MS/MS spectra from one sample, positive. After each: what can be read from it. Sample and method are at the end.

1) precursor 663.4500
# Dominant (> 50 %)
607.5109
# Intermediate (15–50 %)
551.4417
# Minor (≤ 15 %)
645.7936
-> The ion is C42H64O4P+. A better scan would help confirm this. Some main peaks are unassigned, so the spectrum may be mixed. Retention time: 68.6 min.

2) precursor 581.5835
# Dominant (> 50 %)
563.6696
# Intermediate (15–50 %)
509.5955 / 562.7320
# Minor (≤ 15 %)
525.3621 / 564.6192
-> Reads as inorganic or metal-containing ion. Estimated probability 0.65. Retention time: 69.0 min.

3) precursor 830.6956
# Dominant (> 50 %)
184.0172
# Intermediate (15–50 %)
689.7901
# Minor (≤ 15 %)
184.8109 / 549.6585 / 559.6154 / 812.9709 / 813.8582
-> Tentative composition C48H97NO7P+. A better scan would help confirm this. Retention time: 68.8 min.

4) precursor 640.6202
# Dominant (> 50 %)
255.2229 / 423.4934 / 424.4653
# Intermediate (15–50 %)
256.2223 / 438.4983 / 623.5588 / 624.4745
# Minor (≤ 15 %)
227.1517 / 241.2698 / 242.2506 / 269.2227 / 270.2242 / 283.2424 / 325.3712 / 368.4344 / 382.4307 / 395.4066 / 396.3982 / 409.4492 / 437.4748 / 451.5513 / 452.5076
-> Tentative composition C40H82NO4+. Retention time: 69.2 min.

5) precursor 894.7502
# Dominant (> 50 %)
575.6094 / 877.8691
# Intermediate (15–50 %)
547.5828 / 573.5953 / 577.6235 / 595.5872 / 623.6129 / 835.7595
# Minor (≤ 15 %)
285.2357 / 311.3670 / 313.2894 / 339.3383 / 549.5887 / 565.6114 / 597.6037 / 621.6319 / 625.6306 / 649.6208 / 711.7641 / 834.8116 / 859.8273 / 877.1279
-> Tentative composition C57H100NO6+. Estimated probability 0.80. Retention time: 69.1 min.
Annotated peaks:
- 623.6129 = C44H79O+
- 621.6319 = C45H81+
- 575.6094 = C40H79O+
- 573.5953 = C40H77O+
- 547.5828 = C38H75O+
- 313.2894 = C23H37+
- 311.3670 = C22H47+

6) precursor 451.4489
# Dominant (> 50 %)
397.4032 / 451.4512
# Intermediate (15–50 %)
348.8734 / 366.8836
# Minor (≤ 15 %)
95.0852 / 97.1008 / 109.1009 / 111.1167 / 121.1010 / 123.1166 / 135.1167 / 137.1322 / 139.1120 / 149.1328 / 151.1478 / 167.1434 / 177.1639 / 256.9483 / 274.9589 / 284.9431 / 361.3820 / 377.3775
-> Tentative composition C30H59O2+. A better scan would help confirm this. Estimated probability 0.83. Retention time: 68.9 min.
Structure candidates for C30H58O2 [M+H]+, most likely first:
- Cetyl myristoleate, CCCCC=CCCCCCCCC(=O)OCCCCCCCCCCCCCCCC 5%
- decyl icos-5-enoate, CCCCCCCCCCCCCCC=CCCCC(=O)OCCCCCCCCCC 4%
- Lauryl oleate, CCCCCCCCC=CCCCCCCCC(=O)OCCCCCCCCCCCC 3%
- none of these 88%
Annotated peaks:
- 451.4512 = C30H59O2+ precursor
- 397.4032 = C26H53O2+
- 377.3775 = C26H49O+
- 361.3820 = C26H49+
- 177.1639 = C13H21+
- 167.1434 = C11H19O+
- 151.1478 = C11H19+
- 149.1328 = C11H17+
- 139.1120 = C9H15O+
- 137.1322 = C10H17+
- 135.1167 = C10H15+
- 123.1166 = C9H15+
- 121.1010 = C9H13+
- 111.1167 = C8H15+
- 109.1009 = C8H13+
- 97.1008 = C7H13+
- 95.0852 = C7H11+

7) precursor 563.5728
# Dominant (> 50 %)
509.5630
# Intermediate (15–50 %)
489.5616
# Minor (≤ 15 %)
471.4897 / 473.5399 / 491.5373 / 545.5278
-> Tentative composition C38H75O2+. A better scan would help confirm this. Estimated probability 0.76. Retention time: 69.0 min.
Annotated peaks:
- 509.5630 = C35H73O+

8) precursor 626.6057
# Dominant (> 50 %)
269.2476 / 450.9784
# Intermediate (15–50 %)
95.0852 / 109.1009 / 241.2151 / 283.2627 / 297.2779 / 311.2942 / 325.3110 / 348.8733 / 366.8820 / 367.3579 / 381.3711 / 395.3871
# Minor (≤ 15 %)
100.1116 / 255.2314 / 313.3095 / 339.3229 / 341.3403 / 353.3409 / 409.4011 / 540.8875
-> Tentative composition C39H80NO4+. Estimated probability 0.57. Retention time: 68.5 min.
Annotated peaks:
- 395.3871 = C26H51O2+
- 381.3711 = C25H49O2+
- 367.3579 = C24H47O2+
- 353.3409 = C23H45O2+
- 341.3403 = C22H45O2+
- 325.3110 = C21H41O2+
- 313.3095 = C20H41O2+
- 311.2942 = C20H39O2+
- 297.2779 = C19H37O2+
- 283.2627 = C18H35O2+
- 269.2476 = C17H33O2+
- 255.2314 = C16H31O2+
- 241.2151 = C15H29O2+
- 109.1009 = C8H13+
- 95.0852 = C7H11+

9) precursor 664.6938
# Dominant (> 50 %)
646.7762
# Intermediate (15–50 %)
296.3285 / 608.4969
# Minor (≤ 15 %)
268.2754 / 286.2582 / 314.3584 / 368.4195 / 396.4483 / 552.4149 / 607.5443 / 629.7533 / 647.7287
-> The ion is C44H90NO2+. A better scan would help confirm this. Some main peaks are unassigned, so the spectrum may be mixed. Retention time: 68.4 min.

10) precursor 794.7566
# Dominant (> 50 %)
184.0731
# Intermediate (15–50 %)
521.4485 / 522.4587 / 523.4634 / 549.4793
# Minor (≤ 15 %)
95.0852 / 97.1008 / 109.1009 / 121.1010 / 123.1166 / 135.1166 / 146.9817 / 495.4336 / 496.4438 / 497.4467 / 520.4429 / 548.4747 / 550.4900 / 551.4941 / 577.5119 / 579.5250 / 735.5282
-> Small ions: 135.1166 C10H15+, 123.1166 C9H15+, 121.1010 C9H13+, 109.1009 C8H13+, 97.1008 C7H13+, 95.0852 C7H11+. Formula: undetermined. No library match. Retention time: 69.0 min.

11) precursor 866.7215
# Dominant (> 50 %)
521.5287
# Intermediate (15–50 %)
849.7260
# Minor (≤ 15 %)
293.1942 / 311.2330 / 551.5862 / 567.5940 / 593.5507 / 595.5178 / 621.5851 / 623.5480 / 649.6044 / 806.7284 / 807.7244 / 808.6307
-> C55H96NO6+; most likely C55H92O6 as [M+NH4]+. No structure assigned. Class: Glycerolipids. A better scan would help confirm this. Estimated probability 0.92. Retention time: 68.5 min.
Annotated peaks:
- 807.7244 = C54H95O4+
- 593.5507 = C38H73O4+
- 521.5287 = C35H69O2+
- 293.1942 = C14H29O6+

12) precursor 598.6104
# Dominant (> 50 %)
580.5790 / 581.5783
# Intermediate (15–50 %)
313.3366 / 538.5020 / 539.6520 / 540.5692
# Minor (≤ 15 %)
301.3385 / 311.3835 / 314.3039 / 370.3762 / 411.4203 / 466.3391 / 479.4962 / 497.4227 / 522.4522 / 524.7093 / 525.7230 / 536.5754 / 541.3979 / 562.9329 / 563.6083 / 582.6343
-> Tentative composition C38H80NO3+. A better scan would help confirm this. Retention time: 69.0 min.

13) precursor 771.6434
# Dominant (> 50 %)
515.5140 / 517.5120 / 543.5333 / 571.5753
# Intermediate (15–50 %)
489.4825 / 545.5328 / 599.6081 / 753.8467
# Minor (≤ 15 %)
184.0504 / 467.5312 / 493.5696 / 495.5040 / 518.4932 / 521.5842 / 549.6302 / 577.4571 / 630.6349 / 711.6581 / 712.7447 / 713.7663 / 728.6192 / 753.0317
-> The ion is C47H88NaO6+. A better scan would help confirm this. Retention time: 68.8 min.

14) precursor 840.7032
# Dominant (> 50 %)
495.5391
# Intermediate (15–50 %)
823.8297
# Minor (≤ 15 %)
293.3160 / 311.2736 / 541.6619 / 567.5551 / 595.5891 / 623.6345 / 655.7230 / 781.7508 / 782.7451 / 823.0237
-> Tentative composition C53H94NO6+. A better scan would help confirm this. Estimated probability 0.72. Retention time: 68.4 min.
Annotated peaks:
- 623.6345 = C41H83O3+
- 311.2736 = C23H35+

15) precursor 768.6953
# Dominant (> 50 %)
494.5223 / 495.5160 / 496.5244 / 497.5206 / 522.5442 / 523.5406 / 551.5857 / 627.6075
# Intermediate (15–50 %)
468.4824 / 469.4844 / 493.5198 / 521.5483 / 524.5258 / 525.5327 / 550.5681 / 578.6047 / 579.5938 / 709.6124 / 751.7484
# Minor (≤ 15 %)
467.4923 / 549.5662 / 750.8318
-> Tentative composition C47H92NO6+. The selected precursor is its M+2 isotope peak. Retention time: 68.8 min.

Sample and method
Sample origin: Homo sapiens
Acquired on: LTQ Orbitrap Velos
Study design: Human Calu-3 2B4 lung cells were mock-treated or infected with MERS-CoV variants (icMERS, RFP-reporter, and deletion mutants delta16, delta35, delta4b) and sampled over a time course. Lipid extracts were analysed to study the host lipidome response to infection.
Method: lipidomics, positive mode
Time: 7 hours
Treatment: MERS-CoV delta35 mutant infection
Material: Calu-3 2B4 cells
Project: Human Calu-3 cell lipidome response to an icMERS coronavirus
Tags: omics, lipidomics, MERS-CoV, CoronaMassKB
